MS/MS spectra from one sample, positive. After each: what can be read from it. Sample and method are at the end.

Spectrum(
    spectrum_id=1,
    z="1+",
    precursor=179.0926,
    peakList=[(55.018, 102, "C3H3O+"), (81.070, 135, "C6H9+ loss of C2H2N4O"), (88.022, 41), (91.054, 127), (95.061, 263, "C5H7N2+ loss of C3H4N2O"), (95.085, 142), (105.070, 118), (109.101, 125), (119.050, 214), (123.117, 44), (133.065, 111, "C7H7N3+•"), (133.101, 126), (137.060, 46), (137.082, 999, "C6H9N4+ loss of C2H2O"), (147.044, 503), (161.060, 118), (161.097, 40), (179.095, 201, "C8H11N4O+ (precursor)")]
)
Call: Ion C8H11N4O+, likely [M+H]+ of C8H10N4O; structure open. A better scan would help confirm this. Confidence 0.77. tR 8 s.

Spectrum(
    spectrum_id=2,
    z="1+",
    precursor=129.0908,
    peakList=[(55.018, 99, "C3H3O+ loss of C4H10O"), (55.055, 542, "C4H7+ loss of C3H6O2"), (57.034, 42, "C3H5O+ loss of C4H8O"), (59.050, 43, "C3H7O+ loss of C4H6O"), (69.034, 42, "C4H5O+ loss of C3H8O"), (69.070, 999, "C5H9+ loss of C2H4O2"), (71.050, 101, "C4H7O+ loss of C3H6O"), (73.029, 37), (83.049, 385, "C5H7O+ loss of C2H6O"), (83.086, 487, "C6H11+ loss of CH2O2"), (84.044, 102), (86.060, 44), (87.044, 35), (93.070, 38), (101.060, 79, "C5H9O2+ loss of C2H4"), (111.044, 91), (111.081, 160, "C7H11O+ loss of H2O"), (129.091, 83, "C7H13O2+ (precursor)")]
)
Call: Ion C7H13O2+, likely [M+H]+ of C7H12O2; structure open. Confidence 0.89. tR 9 s.

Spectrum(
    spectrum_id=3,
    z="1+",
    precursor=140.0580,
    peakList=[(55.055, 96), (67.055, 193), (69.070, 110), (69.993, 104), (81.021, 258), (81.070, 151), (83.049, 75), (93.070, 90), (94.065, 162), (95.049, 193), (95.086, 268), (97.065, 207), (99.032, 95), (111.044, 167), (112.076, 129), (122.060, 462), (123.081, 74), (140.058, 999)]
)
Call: Small ions: 94.065 C6H8N+, 83.049 C5H7O+, 67.055 C5H7+. tR 11 s.

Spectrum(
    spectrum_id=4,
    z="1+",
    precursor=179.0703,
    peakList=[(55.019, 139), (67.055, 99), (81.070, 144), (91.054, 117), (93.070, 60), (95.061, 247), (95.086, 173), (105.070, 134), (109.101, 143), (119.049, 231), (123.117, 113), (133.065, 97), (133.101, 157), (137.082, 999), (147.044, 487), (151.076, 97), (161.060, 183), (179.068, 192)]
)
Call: Ion formula C10H11O3+; adduct and structure open. tR 12 s.

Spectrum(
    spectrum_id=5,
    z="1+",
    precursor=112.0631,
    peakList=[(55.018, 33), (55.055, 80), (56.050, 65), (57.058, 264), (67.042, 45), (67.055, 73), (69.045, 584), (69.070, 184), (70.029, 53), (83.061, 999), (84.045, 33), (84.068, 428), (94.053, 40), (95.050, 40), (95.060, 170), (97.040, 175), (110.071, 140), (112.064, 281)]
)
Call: Precursor loses CO to 84.068. Small ions: 97.040 C4H5N2O+, 95.060 C5H7N2+, 83.061 C4H7N2+, 70.029 C3H4NO+, 69.045 C3H5N2+, 67.055 C5H7+, 56.050 C3H6N+, 55.055 C4H7+. tR 22 s.

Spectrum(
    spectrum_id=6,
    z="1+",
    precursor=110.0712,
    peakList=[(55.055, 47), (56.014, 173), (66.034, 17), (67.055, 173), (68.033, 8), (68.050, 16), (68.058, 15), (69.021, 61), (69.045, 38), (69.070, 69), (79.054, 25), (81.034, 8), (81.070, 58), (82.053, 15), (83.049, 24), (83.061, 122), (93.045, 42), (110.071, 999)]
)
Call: Ion C5H8N3+, likely [M+H]+ of C5H7N3; structure open. tR 24 s.

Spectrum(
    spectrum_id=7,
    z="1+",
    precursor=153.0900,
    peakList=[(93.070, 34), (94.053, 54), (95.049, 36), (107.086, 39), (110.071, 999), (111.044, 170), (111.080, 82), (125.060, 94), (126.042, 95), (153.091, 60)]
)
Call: Ion C9H13O2+, likely [M+H]+ of C9H12O2; structure open. tR 24 s.

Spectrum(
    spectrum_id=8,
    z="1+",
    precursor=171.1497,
    peakList=[(55.055, 387, "C4H7+"), (57.070, 70, "C4H9+"), (67.055, 96, "C5H7+"), (69.070, 214, "C5H9+"), (72.045, 504, "C3H6NO+ loss of C6H13N"), (79.055, 73, "C6H7+ loss of C3H12N2O"), (81.070, 106, "C6H9+ loss of C3H10N2O"), (83.049, 60, "C5H7O+ loss of C4H12N2"), (83.086, 341, "C6H11+ (*C1CCCCC1)"), (89.071, 781, "C3H9N2O+ loss of C6H10"), (93.070, 104, "C7H9+ loss of C2H10N2O"), (97.065, 63, "C6H9O+ loss of C3H10N2"), (97.101, 295, "C7H13+ loss of C2H6N2O"), (107.086, 154, "C8H11+ loss of CH8N2O"), (111.044, 123), (125.096, 146), (139.039, 164), (171.149, 999, "C9H19N2O+ (precursor)")]
)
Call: [M+H]+ of C9H18N2O, probably 3-Cyclohexyl-1,1-dimethylurea, CN(C)C(=O)NC1CCCCC1. Confidence 0.79. tR 25 s.
Possible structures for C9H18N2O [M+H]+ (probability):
  3-Cyclohexyl-1,1-dimethylurea, CN(C)C(=O)NC1CCCCC1, p=79%
  N,N,4,4,6-pentamethyl-5,6-dihydro-1,3-oxazin-2-amine, CC1CC(C)(C)N=C(N(C)C)O1, p=4%
  none of these, p=17%

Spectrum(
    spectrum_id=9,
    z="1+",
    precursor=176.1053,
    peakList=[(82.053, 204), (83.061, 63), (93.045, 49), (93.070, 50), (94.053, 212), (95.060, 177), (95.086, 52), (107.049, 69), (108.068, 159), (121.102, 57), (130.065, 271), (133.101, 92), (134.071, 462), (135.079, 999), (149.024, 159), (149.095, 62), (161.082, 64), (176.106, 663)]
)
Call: Best ion formula, uncertain: C9H15NNaO+. This ion alone may not settle the call. tR 28 s.

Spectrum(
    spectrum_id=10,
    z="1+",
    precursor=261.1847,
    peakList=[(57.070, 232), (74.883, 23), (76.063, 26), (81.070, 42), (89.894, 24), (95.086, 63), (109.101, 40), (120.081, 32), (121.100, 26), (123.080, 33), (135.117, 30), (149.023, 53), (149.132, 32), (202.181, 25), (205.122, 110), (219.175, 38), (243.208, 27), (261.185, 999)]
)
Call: Precursor loses C2H2O to 219.175, C4H8 to 205.122. Tentative formulas, best first: C17H25O2+ (66% of fragment height). Under C17H25O2+: fragments: 219.175 C15H23O+, 205.122 C13H17O2+, 149.132 C11H17+, 109.101 C8H13+, 95.086 C7H11+, 81.070 C6H9+, 57.070 C4H9+. tR 28 s.

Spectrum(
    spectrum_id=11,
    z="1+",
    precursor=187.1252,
    peakList=[(71.050, 81), (81.070, 315, "C6H9+"), (83.086, 145, "C6H11+"), (86.097, 94, "C5H12N+"), (88.022, 999, "C3H6NS+ loss of C6H13N"), (95.086, 134, "C7H11+ loss of C2H8N2S"), (97.065, 78), (99.080, 140), (110.069, 76), (123.081, 162), (126.092, 99), (127.076, 78), (141.091, 145), (145.102, 78), (145.134, 102), (151.073, 76), (167.993, 87), (187.126, 440, "C9H19N2S+ (precursor)")]
)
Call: Best ion formula, uncertain: C9H19N2S+. Confidence 0.58. tR 29 s.
Possible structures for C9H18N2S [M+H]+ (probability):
  3-cyclohexyl-1,1-dimethylthiourea, CN(C)C(=S)NC1CCCCC1, p=49%
  none of these, p=51%

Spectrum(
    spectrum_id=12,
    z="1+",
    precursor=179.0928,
    peakList=[(55.018, 77, "C3H3O+"), (67.055, 43, "C5H7+"), (81.070, 90, "C6H9+ loss of C2H2N4O"), (91.054, 81), (95.060, 400, "C5H7N2+ loss of C3H4N2O"), (95.086, 130), (105.070, 98), (109.101, 128), (119.049, 176), (119.086, 90), (120.056, 34), (123.117, 44), (133.101, 126), (137.082, 999, "C6H9N4+ loss of C2H2O"), (147.044, 369), (161.060, 89), (161.082, 41, "C8H9N4+ loss of H2O"), (179.094, 184, "C8H11N4O+ (precursor)")]
)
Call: Ion C8H11N4O+, likely [M+H]+ of C8H10N4O; structure open. A better scan would help confirm this. Confidence 0.76. tR 30 s.

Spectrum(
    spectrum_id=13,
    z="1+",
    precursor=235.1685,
    peakList=[(57.070, 245, "C4H9+"), (62.052, 31), (67.055, 37, "C5H7+"), (69.071, 36, "C5H9+"), (74.071, 30), (81.070, 140, "C6H9+"), (83.087, 39), (88.022, 34), (93.070, 49, "C7H9+"), (95.086, 139, "C7H11+"), (105.070, 62, "C8H9+"), (109.101, 55, "C8H13+"), (119.086, 68, "C9H11+"), (121.102, 42), (175.111, 43), (179.108, 257, "C11H15O2+ loss of C4H8"), (235.169, 999, "C15H23O2+ (precursor)")]
)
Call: Likely 3,5-Ditert-butyl-4-hydroxybenzaldehyde, CC(C)(C)c1cc(C=O)cc(C(C)(C)C)c1O or a close isomer (C15H22O2, [M+H]+). Confidence 0.79. tR 30 s.
Possible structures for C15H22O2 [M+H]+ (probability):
  3,5-Ditert-butyl-4-hydroxybenzaldehyde, CC(C)(C)c1cc(C=O)cc(C(C)(C)C)c1O, p=49%
  3,5-Di-tert-butylsalicylaldehyde, CC(C)(C)c1cc(C=O)c(O)c(C(C)(C)C)c1, p=9%
  none of these, p=42%

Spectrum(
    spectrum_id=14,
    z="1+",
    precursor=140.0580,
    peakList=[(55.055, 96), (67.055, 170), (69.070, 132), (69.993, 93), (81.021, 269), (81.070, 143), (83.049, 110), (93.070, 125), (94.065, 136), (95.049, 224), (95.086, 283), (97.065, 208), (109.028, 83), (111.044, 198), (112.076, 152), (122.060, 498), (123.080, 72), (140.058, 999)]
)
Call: Small ions: 94.065 C6H8N+, 67.055 C5H7+. tR 31 s.

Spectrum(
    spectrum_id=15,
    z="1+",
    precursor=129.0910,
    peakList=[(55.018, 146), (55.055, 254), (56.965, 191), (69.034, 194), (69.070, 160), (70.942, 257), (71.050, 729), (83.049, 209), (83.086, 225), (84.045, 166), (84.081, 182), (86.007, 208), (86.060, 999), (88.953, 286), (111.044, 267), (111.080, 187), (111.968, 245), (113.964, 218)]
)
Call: Precursor loses H2O to 111.080, CH2O2 to 83.086, C2H6O to 83.049, C2H4O2 to 69.070. Small ions: 86.060 C4H8NO+, 84.081 C5H10N+, 84.045 C4H6NO+, 83.086 C6H11+, 71.050 C4H7O+, 69.070 C5H9+, 69.034 C4H5O+, 55.055 C4H7+, 55.018 C3H3O+. Often a marker: 84.081 (lysine or pipecolate immonium), 84.045 (glutamate or glutamine fragment); isomers are possible. tR 32 s.

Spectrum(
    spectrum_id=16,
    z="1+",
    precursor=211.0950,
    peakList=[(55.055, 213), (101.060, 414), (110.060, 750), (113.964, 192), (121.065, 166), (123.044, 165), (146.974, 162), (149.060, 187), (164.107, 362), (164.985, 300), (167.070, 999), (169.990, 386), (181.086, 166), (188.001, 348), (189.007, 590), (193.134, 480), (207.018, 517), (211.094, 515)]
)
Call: Precursor loses CH2O to 181.086. Small ions: 55.055 C4H7+. tR 34 s.

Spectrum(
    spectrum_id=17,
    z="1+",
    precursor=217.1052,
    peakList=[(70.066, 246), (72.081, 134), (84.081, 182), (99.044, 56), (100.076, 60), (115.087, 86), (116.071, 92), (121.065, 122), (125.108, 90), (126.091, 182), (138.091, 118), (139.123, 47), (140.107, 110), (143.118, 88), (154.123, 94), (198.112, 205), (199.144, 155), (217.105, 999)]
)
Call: Small ions: 115.087 C5H11N2O+, 84.081 C5H10N+, 72.081 C4H10N+, 70.066 C4H8N+. Often a marker: 84.081 (lysine or pipecolate immonium), 70.066 (proline immonium); isomers are possible. tR 34 s.

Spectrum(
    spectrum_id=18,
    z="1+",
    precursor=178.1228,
    peakList=[(55.018, 17), (56.965, 19), (58.066, 150, "C3H8N+"), (81.070, 37, "C6H9+ loss of C5H7NO"), (91.054, 95, "C7H7+ loss of C4H9NO"), (94.065, 21, "C6H8N+ loss of C5H8O"), (95.086, 30, "C7H11+ loss of C4H5NO"), (97.065, 452, "C6H9O+ loss of C5H7N"), (98.068, 45), (114.091, 112, "C6H12NO+ loss of C5H4"), (119.049, 377, "C8H7O+ loss of C3H9N"), (123.080, 35), (131.974, 18), (136.076, 21, "C8H10NO+ loss of C3H6"), (141.091, 303), (142.094, 50), (160.076, 20), (178.123, 999, "C11H16NO+ (precursor)")]
)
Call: [M]+ of C11H16NO; best candidate, uncertain: trimethyl(phenacyl)azanium, C[N+](C)(C)CC(=O)c1ccccc1. Confidence 0.68. tR 36 s.
Possible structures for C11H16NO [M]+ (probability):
  trimethyl(phenacyl)azanium, C[N+](C)(C)CC(=O)c1ccccc1, p=68%
  none of these, p=32%

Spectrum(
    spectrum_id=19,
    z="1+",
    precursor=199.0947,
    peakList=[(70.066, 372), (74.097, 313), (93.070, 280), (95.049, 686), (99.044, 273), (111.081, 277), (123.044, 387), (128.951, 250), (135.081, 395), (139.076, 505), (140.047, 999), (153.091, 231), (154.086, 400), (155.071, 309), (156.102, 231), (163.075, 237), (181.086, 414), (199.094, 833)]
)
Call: Small ions: 93.070 C7H9+, 70.066 C4H8N+. Often a marker: 70.066 (proline immonium); isomers are possible. tR 38 s.

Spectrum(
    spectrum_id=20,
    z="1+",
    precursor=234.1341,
    peakList=[(70.066, 999), (72.081, 154), (74.060, 519), (84.081, 51), (86.097, 130), (95.049, 50, "C6H7O+"), (112.087, 539), (130.979, 61), (132.102, 145), (146.027, 51), (148.990, 63), (181.086, 60, "C10H13O3+ loss of 2 H2O + NH3"), (187.144, 102), (188.148, 55), (199.097, 92, "C10H15O4+ loss of H2O + NH3"), (207.034, 93), (217.110, 48), (234.134, 98, "C10H20NO5+ (precursor)")]
)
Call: Best ion formula, uncertain: C10H20NO5+. Confidence 0.76. tR 38 s.

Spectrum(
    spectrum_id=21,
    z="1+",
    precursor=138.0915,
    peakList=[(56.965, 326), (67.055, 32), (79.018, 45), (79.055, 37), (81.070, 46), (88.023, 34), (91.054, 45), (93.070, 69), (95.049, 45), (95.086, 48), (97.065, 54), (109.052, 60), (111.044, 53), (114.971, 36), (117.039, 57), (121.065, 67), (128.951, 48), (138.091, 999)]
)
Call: Ion C8H12NO+, likely [M+H]+ of C8H11NO; structure open. tR 39 s.

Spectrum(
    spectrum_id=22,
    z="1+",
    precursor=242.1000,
    peakList=[(70.066, 362, "C4H8N+"), (84.081, 76, "C5H10N+"), (86.096, 57, "C5H12N+"), (95.050, 72, "C6H7O+"), (99.044, 60, "C5H7O2+"), (111.044, 81, "C6H7O2+"), (112.037, 100, "C3H7NNaO2+"), (112.087, 184), (125.071, 80), (153.053, 68, "C6H10NaO3+ loss of C3H7NO2"), (155.093, 119), (201.044, 74), (207.066, 70), (219.054, 62), (223.146, 52), (224.089, 119, "C9H15NNaO4+ loss of H2O"), (224.165, 140), (242.100, 999, "C9H17NNaO5+ (precursor)")]
)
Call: [M+Na]+ of C9H17NO5; best candidate, uncertain: pantothenic acid, CC(C)(CO)C(O)C(=O)NCCC(=O)O. A better scan would help confirm this. Confidence 0.51. tR 39 s.
Possible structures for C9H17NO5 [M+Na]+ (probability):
  pantothenic acid, CC(C)(CO)C(O)C(=O)NCCC(=O)O, p=51%
  none of these, p=49%

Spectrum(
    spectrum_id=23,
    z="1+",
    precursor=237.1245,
    peakList=[(55.055, 120, "C4H7+"), (56.965, 107), (84.081, 155, "C5H10N+"), (86.097, 133, "C5H12N+"), (101.060, 206, "C5H9O2+"), (120.081, 679, "C8H10N+"), (133.018, 110), (137.107, 267, "C8H13N2+"), (148.112, 909, "C10H14N+ loss of C2H3NO3"), (158.096, 170, "C11H12N+ loss of CH5NO3"), (175.123, 999, "C11H15N2+ loss of CH2O3"), (189.043, 152), (191.059, 355, "C10H9NO3+•"), (209.069, 98), (219.054, 521), (219.114, 111), (220.133, 102), (237.124, 303, "C12H17N2O3+ (precursor)")]
)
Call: Ion C12H17N2O3+, likely [M+H]+ of C12H16N2O3; structure open. A better scan would help confirm this. Confidence 0.83. tR 41 s.

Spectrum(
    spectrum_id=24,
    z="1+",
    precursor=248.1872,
    peakList=[(56.050, 383, "C3H6N+"), (70.066, 766, "C4H8N+"), (72.081, 374, "C4H10N+"), (84.081, 305, "C5H10N+"), (85.065, 295, "C5H9O+"), (86.097, 392, "C5H12N+"), (102.055, 396, "C4H8NO2+"), (104.053, 584), (109.065, 373, "C7H9O+"), (114.091, 408, "C6H12NO+"), (116.071, 999, "C5H10NO2+"), (135.092, 674), (155.107, 376, "C9H15O2+ loss of C3H11NO2"), (167.107, 330, "C10H15O2+ loss of C2H11NO2"), (172.133, 425, "C9H18NO2+ loss of C3H8O2"), (185.117, 377, "C10H17O3+ loss of C2H9NO"), (188.093, 344), (202.145, 345, "C10H20NO3+ loss of C2H6O")]
)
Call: Best ion formula, uncertain: C12H26NO4+. A better scan would help confirm this. Confidence 0.74. tR 41 s.

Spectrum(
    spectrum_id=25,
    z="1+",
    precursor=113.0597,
    peakList=[(56.965, 39), (67.055, 214, "C5H7+ loss of CH2O2"), (70.066, 34), (71.050, 999, "C4H7O+ loss of C2H2O"), (72.937, 216), (85.065, 268, "C5H9O+ loss of CO"), (90.948, 108), (95.049, 94, "C6H7O+ loss of H2O"), (95.086, 40), (113.060, 101, "C6H9O2+ (precursor)")]
)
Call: Ion C6H9O2+, likely [M+H]+ of C6H8O2; structure open. Confidence 0.84. tR 41 s.

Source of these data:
Organism or sample type: Homo sapiens
Acquired on: Q Exactive
Extract: ethanol-water (9:1)
Method: C18 positive ESI, Q Exactive
Clinical group: healthy
Material: feces
Dataset: Amerindians UrbanizationGradient
